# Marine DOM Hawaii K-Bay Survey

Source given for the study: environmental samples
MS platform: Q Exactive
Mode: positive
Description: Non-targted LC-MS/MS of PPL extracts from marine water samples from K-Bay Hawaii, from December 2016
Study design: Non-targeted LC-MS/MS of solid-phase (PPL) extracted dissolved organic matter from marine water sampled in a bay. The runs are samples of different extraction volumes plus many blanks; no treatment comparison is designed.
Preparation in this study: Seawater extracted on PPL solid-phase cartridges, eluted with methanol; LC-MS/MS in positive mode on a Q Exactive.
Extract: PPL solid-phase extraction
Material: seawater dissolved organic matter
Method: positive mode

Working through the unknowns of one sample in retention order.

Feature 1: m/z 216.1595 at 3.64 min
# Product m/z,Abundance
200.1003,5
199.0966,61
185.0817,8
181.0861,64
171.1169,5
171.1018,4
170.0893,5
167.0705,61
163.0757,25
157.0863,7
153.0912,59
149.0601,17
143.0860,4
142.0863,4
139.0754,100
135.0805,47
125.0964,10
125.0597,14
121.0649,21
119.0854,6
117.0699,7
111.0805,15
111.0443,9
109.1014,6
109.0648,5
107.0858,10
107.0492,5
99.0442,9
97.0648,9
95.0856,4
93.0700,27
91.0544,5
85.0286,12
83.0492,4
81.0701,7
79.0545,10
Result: Ion C11H22NO3+, likely [M+NH4]+ of C11H18O3; structure open. Estimated probability 0.86.

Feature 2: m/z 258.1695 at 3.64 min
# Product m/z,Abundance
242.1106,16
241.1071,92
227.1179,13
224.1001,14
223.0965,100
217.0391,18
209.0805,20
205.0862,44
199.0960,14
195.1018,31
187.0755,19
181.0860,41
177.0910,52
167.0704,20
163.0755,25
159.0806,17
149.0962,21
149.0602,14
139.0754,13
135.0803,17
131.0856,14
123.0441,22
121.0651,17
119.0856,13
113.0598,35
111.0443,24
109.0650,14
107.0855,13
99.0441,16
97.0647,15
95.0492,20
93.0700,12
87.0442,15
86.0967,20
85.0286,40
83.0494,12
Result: Ion formula probably C13H24NO4+. This scan alone may not settle the call. Estimated probability 0.75.

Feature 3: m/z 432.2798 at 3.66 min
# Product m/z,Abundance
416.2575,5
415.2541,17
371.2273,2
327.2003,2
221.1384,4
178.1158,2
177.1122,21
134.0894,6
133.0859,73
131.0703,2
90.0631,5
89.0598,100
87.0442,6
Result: Likely Nonaethylene glycol, OCCOCCOCCOCCOCCOCCOCCOCCOCCO (C18H38O10, [M+NH4]+). Estimated probability 0.88.
Structure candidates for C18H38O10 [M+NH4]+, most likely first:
Nonaethylene glycol, OCCOCCOCCOCCOCCOCCOCCOCCOCCO: 88%
none of these: 12%

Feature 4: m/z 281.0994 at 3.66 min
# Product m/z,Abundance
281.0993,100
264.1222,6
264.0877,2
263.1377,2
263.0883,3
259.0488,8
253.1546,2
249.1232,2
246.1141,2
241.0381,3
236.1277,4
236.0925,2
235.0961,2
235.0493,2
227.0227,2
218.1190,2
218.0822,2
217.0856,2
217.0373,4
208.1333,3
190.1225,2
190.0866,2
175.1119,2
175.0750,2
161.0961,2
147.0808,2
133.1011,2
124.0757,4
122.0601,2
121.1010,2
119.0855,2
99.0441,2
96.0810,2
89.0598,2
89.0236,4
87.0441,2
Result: Composition C12H18NaO6+; not identified further. This ion alone may not settle the call.

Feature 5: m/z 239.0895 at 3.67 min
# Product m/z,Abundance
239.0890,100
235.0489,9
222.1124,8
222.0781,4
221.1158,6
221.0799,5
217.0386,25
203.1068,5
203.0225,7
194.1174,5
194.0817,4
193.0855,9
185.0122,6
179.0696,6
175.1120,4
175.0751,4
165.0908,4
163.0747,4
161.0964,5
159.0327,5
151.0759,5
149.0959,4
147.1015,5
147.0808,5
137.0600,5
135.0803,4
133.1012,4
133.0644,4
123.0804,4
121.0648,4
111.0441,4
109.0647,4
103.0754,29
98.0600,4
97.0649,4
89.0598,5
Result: Ion C10H16NaO5+, likely [M+Na]+ of C10H16O5; structure open.

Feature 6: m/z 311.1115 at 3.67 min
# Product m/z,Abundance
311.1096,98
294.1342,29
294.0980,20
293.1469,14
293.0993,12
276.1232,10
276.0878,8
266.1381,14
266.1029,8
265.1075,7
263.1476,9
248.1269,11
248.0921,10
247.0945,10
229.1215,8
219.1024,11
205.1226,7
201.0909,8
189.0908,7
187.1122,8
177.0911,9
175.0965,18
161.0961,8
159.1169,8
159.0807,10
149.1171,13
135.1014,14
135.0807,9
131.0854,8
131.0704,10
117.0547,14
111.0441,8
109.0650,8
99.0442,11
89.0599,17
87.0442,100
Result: Ranked ion formulas (unconfirmed): C15H19O7+ 0.70. The first would be C15H18O7 as [M+H]+. Neutral losses: CH2O2 + H2O to 247.0945. By mass alone: 135.1014 C6H15O3+, 89.0599 C4H9O2+, 87.0442 C4H7O2+. Often a marker: 89.0599 (polyethylene glycol unit); isomers are possible.

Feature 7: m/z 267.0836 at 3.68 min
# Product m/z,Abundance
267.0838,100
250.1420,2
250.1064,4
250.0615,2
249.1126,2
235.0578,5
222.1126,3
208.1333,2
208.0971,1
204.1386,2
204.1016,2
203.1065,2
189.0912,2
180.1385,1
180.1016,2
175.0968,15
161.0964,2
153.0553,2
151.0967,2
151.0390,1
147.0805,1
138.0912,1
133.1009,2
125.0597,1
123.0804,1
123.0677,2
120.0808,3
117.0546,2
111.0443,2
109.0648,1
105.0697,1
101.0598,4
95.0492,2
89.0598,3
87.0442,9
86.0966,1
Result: Ranked ion formulas (unconfirmed): C11H16NaO6+ 0.09. Neutral losses: CH4O to 235.0578. By mass alone: 120.0808 C8H10N+, 89.0598 C4H9O2+, 87.0442 C4H7O2+. Often a marker: 120.0808 (phenylalanine immonium), 89.0598 (polyethylene glycol unit); isomers are possible.

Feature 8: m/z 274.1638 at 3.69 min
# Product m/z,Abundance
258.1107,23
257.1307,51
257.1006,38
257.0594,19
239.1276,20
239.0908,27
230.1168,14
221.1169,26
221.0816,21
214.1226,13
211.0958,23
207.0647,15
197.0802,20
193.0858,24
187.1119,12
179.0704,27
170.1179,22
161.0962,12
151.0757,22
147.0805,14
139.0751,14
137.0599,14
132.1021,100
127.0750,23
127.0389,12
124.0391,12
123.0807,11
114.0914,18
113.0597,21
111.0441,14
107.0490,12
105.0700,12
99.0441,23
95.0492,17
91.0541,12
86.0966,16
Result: Neutral losses: H2O + NH3 to 239.1276. By mass alone: 170.1179 C9H16NO2+, 91.0541 C7H7+, 86.0966 C5H12N+. Often a marker: 86.0966 (leucine or isoleucine immonium); isomers are possible.

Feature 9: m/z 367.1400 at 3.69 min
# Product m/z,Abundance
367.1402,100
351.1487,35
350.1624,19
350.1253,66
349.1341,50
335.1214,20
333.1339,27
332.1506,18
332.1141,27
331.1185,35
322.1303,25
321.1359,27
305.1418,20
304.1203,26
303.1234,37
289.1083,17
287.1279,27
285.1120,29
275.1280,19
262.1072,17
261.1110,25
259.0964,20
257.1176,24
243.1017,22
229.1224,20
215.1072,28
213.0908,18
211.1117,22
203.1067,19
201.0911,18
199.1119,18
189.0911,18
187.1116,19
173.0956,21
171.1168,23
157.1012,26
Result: Ion C18H23O8+, likely [M+H]+ of C18H22O8; structure open. Estimated probability 0.90.

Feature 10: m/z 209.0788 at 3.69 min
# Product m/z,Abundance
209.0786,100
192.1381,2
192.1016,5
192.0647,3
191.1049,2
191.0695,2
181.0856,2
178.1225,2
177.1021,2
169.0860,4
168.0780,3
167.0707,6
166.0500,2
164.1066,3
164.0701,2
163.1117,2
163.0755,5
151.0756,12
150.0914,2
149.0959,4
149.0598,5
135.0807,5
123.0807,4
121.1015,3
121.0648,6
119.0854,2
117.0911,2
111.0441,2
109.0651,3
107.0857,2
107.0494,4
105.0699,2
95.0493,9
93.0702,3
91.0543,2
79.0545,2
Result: Ion C9H14NaO4+, likely [M+Na]+ of C9H14O4; structure open. This scan alone may not settle the call. Estimated probability 0.86.

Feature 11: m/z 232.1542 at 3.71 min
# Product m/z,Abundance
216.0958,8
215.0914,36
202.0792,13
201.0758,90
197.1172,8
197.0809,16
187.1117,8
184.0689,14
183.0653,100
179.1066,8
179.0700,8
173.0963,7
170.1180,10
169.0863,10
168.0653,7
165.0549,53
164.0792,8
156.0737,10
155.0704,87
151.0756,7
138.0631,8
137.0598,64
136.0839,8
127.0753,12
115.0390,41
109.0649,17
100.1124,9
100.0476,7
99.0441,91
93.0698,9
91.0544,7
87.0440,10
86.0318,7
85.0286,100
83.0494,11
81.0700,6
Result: Ion C11H22NO4+, likely [M+NH4]+ of C11H18O4; structure open. Estimated probability 0.71.

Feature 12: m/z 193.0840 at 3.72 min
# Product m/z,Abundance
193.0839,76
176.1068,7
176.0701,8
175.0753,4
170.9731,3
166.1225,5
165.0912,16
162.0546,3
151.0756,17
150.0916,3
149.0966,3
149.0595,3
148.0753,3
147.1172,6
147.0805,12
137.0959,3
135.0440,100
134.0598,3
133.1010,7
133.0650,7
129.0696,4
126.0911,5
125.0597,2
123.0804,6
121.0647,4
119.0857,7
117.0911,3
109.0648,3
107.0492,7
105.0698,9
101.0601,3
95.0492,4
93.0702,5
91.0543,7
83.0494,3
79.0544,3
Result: Ion formula probably C9H14NaO3+. The call may need more than this one scan.

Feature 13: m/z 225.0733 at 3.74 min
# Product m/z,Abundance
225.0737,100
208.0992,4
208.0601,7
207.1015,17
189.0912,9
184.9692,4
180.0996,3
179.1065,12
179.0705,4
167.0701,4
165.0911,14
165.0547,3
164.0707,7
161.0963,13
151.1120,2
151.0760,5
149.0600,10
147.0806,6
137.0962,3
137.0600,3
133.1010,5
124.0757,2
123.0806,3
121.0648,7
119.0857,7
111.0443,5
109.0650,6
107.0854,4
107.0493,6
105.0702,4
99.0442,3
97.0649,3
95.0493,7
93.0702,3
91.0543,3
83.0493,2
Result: Ion formula probably C9H14NaO5+.

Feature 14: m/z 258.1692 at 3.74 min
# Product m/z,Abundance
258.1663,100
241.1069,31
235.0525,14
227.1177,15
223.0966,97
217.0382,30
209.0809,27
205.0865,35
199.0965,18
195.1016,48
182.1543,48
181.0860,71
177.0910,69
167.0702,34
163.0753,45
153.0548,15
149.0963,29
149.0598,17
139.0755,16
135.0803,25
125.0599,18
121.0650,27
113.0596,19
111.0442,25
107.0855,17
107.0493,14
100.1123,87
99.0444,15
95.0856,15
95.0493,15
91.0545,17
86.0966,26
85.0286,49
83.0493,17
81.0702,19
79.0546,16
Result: Neutral losses: C3H9N to 199.0965. By mass alone: 100.1123 C6H14N+, 86.0966 C5H12N+, 85.0286 C4H5O2+. Often a marker: 86.0966 (leucine or isoleucine immonium); isomers are possible.

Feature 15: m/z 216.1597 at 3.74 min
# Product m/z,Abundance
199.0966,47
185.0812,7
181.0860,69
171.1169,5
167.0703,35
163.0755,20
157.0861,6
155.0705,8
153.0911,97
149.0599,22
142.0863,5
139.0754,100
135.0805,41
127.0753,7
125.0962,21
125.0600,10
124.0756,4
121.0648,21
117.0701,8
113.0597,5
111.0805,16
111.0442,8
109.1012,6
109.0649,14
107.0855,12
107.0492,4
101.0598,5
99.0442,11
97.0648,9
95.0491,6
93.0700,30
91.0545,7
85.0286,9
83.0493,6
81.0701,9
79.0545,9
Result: Ion C11H22NO3+, likely [M+NH4]+ of C11H18O3; structure open. Estimated probability 0.86.

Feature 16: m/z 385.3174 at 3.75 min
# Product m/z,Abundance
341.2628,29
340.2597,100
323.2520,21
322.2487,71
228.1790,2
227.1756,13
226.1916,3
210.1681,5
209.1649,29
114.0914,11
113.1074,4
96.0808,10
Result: Ranked ion formulas (unconfirmed): C20H41N4O3+ 0.51. The first would be C20H40N4O3 as [M+H]+. Neutral losses: C2H7N to 340.2597. By mass alone: 96.0808 C6H10N+.
